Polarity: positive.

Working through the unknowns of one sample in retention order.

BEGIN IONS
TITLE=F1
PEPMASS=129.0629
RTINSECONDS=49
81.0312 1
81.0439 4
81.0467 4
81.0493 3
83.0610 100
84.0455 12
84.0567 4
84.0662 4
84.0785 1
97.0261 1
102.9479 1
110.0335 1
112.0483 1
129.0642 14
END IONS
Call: Unassigned.

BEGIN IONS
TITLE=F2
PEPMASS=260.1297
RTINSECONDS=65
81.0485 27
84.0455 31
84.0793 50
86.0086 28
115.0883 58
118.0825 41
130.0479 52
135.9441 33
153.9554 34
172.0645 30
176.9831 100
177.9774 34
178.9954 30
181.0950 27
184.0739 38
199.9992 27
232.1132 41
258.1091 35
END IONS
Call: Small ions: 115.0883 C5H11N2O+, 84.0793 C5H10N+, 84.0455 C4H6NO+. Possible markers: 84.0793 (lysine or pipecolate immonium), 84.0455 (glutamate or glutamine fragment).

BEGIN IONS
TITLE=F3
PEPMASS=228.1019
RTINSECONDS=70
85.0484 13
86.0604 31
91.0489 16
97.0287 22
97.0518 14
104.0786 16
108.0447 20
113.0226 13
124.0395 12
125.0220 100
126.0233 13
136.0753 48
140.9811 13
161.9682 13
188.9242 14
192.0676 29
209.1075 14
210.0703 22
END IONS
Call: Small ions: 86.0604 C4H8NO+.

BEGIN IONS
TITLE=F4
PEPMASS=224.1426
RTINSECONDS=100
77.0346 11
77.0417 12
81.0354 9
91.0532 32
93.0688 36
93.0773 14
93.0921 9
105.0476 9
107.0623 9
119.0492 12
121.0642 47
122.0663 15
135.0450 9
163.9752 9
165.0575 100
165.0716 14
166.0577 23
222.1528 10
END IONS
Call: Small ions: 81.0354 C5H5O+.

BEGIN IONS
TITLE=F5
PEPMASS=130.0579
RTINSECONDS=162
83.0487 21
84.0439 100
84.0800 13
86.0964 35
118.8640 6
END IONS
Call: No annotation.

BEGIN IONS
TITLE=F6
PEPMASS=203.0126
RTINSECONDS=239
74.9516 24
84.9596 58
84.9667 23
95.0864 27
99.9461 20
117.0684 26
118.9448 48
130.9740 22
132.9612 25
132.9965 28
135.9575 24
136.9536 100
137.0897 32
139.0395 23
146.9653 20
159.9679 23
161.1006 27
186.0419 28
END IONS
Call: No annotation.

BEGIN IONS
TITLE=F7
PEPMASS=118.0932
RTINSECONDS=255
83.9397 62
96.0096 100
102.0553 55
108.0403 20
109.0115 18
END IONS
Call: Not annotated.

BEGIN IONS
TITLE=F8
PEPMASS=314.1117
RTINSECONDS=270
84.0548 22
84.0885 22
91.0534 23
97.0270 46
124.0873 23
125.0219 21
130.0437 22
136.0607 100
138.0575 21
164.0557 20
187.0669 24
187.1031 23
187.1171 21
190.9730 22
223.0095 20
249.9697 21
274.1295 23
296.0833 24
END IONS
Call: Unassigned.

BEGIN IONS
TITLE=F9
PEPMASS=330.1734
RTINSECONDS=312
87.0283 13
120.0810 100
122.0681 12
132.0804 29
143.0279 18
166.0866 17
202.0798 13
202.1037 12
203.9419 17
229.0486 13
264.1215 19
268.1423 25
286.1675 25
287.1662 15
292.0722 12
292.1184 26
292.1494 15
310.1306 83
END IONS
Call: Tentative composition C19H24NO4+. Some main peaks are unassigned, so the spectrum may be mixed.

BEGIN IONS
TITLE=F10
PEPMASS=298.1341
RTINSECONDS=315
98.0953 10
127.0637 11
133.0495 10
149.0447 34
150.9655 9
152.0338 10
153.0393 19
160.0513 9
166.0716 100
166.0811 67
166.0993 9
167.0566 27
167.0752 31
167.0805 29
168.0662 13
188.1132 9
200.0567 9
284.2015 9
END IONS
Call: Tentative formulas, best first: C11H24NO6S+ 0.36. Small ions: 98.0953 C6H12N+.

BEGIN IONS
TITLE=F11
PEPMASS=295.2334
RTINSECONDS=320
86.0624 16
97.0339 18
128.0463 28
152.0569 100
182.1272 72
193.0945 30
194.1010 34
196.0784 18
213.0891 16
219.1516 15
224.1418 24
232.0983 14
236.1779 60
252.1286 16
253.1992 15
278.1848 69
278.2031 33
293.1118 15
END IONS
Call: Losses from the precursor: NH3 to 278.2031.

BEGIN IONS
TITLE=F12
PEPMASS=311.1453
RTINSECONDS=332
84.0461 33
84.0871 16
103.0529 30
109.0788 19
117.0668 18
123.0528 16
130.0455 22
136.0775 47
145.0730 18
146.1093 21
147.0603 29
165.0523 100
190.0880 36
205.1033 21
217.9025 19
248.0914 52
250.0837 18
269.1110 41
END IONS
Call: Small ions: 84.0461 C4H6NO+. Possible markers: 84.0461 (glutamate or glutamine fragment).

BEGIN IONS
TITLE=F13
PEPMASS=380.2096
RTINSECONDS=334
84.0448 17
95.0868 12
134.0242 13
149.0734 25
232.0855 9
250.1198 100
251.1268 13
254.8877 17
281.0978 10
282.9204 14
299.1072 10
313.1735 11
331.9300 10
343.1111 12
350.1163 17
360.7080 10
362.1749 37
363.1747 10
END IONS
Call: Small ions: 95.0868 C7H11+.

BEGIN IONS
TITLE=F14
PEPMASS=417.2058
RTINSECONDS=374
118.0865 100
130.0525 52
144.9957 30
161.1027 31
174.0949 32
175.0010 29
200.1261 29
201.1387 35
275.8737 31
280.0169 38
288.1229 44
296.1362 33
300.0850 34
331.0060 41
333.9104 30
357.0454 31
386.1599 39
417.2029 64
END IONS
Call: Losses from the precursor: CH5N to 386.1599. Small ions: 118.0865 C5H12NO2+.

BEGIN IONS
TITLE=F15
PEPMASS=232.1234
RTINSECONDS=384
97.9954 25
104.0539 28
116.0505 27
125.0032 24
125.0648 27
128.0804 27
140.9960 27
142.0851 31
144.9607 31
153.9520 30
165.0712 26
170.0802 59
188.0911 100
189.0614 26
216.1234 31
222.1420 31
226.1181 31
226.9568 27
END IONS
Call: Unassigned.

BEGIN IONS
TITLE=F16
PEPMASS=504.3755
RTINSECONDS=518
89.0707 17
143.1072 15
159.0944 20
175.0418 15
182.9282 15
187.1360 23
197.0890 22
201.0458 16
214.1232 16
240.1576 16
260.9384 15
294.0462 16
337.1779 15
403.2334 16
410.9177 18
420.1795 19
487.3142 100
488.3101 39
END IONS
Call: Small ions: 89.0707 C3H9N2O+.

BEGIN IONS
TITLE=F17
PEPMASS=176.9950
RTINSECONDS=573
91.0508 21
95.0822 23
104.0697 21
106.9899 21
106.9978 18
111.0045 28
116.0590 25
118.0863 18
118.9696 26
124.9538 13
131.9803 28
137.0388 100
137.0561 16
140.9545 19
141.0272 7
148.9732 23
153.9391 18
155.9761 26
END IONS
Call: No confident match or formula.

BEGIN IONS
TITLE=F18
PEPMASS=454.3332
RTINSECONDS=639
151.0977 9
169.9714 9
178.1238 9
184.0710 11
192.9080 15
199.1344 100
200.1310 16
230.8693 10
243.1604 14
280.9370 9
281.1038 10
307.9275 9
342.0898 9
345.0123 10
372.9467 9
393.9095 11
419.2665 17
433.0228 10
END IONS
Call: Tentative formulas, best first: C22H49NO6P+ 0.13.

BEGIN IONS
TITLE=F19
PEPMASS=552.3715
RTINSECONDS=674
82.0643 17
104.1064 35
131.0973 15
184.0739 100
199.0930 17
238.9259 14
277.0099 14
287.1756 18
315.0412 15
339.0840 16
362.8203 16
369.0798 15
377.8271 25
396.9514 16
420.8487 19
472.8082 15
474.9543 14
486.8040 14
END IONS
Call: Tentative composition C27H55NO8P+.

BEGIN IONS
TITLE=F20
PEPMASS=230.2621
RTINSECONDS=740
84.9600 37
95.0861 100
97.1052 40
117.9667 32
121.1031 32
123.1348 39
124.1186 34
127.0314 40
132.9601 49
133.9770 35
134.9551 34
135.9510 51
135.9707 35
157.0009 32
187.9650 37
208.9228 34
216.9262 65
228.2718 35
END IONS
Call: No annotation.

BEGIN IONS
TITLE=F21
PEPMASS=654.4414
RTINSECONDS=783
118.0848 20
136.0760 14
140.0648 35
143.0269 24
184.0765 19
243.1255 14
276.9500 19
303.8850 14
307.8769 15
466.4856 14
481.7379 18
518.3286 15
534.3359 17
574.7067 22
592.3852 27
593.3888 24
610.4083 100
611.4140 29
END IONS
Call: Small ions: 118.0848 C5H12NO2+.

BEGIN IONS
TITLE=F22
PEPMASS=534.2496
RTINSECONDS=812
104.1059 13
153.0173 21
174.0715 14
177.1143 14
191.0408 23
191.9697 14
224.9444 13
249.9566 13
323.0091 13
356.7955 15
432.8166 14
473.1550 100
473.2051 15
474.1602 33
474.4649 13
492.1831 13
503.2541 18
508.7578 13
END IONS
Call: Small ions: 104.1059 C5H14NO+.

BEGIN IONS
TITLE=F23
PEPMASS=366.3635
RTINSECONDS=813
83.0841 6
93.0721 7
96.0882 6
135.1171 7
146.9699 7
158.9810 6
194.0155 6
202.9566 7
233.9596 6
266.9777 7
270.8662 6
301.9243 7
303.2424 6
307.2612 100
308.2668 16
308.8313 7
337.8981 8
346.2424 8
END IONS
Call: Small ions: 83.0841 C6H11+.

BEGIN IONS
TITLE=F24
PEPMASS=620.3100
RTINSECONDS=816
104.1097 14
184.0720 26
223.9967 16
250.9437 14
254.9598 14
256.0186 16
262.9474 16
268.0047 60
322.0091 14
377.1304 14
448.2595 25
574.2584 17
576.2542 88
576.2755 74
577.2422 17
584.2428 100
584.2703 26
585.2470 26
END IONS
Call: Losses from the precursor: C2H6O to 574.2584.

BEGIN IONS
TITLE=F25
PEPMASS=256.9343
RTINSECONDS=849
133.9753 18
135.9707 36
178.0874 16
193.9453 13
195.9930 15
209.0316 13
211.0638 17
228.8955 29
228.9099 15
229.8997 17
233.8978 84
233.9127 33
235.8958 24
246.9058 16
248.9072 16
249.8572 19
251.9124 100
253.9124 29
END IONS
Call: Unassigned.
